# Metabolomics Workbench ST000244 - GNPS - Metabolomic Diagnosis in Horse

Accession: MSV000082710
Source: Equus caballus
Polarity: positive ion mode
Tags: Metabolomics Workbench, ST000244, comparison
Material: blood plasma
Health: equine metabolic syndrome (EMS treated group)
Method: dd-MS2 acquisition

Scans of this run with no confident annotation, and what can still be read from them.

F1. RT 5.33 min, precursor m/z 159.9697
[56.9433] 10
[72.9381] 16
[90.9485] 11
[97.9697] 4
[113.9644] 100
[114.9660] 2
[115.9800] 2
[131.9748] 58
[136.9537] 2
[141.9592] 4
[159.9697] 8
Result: Reads as inorganic or metal-containing ion.

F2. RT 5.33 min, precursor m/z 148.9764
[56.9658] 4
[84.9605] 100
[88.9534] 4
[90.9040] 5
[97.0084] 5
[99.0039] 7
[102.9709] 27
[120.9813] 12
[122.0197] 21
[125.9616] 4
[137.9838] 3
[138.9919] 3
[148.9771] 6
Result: Reads as inorganic or metal-containing ion.

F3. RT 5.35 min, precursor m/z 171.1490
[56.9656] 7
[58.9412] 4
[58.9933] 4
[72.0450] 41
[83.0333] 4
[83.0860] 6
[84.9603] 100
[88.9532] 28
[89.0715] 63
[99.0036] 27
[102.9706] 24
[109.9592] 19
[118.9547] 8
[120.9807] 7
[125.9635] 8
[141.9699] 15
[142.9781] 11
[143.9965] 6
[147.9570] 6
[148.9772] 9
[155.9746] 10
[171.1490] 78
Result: Tentative composition C9H19N2O+. Much of the strong signal is not assigned to this ion.

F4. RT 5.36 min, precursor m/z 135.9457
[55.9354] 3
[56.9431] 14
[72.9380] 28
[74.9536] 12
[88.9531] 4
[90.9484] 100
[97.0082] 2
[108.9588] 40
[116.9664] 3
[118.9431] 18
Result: Reads as inorganic or metal-containing ion.

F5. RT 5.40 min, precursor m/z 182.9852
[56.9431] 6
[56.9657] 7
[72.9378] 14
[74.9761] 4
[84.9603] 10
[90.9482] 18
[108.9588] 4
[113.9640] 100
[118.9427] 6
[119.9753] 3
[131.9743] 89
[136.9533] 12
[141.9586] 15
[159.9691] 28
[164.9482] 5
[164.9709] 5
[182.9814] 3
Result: Reads as inorganic or metal-containing ion.

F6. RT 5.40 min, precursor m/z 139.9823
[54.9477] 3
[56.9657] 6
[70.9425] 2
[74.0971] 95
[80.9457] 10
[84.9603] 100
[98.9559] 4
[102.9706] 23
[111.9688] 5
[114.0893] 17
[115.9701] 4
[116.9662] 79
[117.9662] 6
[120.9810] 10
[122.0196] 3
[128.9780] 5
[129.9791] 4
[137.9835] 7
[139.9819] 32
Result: Reads as inorganic or metal-containing ion.

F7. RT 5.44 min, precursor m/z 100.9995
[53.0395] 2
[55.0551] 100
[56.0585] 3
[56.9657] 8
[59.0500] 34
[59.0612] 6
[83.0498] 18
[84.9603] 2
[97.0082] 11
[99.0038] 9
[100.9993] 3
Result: Unknown.

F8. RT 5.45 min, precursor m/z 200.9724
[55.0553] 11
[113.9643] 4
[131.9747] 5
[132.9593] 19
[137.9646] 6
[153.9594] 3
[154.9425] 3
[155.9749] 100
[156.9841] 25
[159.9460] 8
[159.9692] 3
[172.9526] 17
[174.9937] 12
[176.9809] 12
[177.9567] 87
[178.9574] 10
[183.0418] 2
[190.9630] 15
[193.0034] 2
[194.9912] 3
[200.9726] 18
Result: Reads as inorganic or metal-containing ion.

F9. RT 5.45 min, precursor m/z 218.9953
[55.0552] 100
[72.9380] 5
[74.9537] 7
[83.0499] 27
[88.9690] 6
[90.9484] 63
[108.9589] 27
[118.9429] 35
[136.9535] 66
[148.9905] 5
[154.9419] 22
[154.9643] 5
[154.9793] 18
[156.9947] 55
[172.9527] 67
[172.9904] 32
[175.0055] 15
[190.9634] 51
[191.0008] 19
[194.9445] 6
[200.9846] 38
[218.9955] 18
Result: Reads as inorganic or metal-containing ion.

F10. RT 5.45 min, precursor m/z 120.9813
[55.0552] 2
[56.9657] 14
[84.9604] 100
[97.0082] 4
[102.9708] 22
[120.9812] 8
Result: Reads as inorganic or metal-containing ion.

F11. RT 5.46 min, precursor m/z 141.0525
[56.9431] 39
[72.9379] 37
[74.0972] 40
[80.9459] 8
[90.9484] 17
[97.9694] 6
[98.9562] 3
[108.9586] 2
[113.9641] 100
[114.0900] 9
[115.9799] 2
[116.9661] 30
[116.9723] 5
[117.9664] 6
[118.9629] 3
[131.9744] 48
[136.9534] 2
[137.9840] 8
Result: Reads as inorganic or metal-containing ion.

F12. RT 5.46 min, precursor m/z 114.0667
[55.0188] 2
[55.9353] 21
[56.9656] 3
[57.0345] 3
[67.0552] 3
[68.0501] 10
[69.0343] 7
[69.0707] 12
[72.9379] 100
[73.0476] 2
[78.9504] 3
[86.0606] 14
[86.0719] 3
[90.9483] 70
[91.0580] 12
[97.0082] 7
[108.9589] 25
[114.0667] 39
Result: Tentative composition C4H8N3O+. The call may need more than this one scan. Much of the strong signal is not assigned to this ion.

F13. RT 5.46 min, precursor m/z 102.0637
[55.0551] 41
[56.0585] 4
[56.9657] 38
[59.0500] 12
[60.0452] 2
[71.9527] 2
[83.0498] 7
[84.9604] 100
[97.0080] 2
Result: No confident match or formula.

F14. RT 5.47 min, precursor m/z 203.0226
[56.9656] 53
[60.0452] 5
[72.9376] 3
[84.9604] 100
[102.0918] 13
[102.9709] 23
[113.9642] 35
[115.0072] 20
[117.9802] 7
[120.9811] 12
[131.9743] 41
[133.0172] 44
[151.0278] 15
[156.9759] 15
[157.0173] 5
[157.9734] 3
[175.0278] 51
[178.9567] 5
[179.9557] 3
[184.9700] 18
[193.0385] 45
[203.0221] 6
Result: Likely calcium adduct ion: CaC6H11O5+.

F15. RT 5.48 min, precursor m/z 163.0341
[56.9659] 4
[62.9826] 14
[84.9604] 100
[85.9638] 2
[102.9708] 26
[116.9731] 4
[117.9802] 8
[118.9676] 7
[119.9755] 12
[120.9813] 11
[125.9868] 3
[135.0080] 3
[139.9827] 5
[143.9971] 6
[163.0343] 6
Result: Reads as inorganic or metal-containing ion.

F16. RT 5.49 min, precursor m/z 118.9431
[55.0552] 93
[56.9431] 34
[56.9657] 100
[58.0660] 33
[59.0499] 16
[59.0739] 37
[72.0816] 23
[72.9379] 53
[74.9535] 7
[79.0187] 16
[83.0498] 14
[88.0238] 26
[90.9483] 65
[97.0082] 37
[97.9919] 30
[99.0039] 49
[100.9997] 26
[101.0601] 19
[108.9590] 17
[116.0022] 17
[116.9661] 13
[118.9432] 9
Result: Likely iron adduct ion: FeCH3O3+. A better scan would help confirm this.

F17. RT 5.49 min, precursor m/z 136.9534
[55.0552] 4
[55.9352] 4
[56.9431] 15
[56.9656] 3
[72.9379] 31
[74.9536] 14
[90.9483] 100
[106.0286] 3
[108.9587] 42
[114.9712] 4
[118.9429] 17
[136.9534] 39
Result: Reads as inorganic or metal-containing ion.

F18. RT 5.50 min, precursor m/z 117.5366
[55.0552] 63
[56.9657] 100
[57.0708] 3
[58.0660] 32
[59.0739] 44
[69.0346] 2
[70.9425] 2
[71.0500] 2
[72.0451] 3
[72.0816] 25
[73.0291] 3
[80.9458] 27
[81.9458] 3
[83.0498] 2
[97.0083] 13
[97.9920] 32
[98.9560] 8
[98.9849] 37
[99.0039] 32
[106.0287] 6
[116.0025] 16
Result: No confident match or formula.

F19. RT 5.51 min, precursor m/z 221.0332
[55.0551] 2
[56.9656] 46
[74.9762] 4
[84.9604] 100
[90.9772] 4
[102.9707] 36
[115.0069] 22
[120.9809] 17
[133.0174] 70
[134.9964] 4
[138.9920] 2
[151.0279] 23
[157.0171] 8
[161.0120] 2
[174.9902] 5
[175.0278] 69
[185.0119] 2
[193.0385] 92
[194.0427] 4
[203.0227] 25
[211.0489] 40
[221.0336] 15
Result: Likely calcium adduct ion: CaC6H13O6+.

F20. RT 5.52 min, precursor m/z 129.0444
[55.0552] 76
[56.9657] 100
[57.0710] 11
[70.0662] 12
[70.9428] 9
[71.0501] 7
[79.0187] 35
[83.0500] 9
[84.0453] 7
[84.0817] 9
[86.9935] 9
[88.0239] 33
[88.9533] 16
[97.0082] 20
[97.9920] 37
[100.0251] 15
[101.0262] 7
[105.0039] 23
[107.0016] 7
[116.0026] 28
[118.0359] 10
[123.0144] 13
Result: Low-mass fragments fit 84.0453 C4H6NO+, 83.0500 C5H7O+, 71.0501 C4H7O+, 55.0552 C4H7+.

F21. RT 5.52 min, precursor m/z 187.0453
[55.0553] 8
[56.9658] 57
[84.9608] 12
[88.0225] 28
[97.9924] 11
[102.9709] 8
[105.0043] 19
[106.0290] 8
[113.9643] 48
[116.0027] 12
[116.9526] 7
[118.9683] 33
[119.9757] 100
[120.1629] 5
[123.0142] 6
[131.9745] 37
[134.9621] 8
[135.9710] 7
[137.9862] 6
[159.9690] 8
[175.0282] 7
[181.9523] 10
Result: Likely calcium adduct ion: CaC5H13N3S+.

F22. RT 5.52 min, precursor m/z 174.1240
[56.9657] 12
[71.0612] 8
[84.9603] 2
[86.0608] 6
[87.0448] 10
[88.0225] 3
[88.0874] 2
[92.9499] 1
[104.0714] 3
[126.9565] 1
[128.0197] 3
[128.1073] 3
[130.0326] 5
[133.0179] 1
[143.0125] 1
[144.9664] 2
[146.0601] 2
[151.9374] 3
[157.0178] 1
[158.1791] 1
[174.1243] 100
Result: Tentative composition C7H16N3O2+. The call may need more than this one scan.
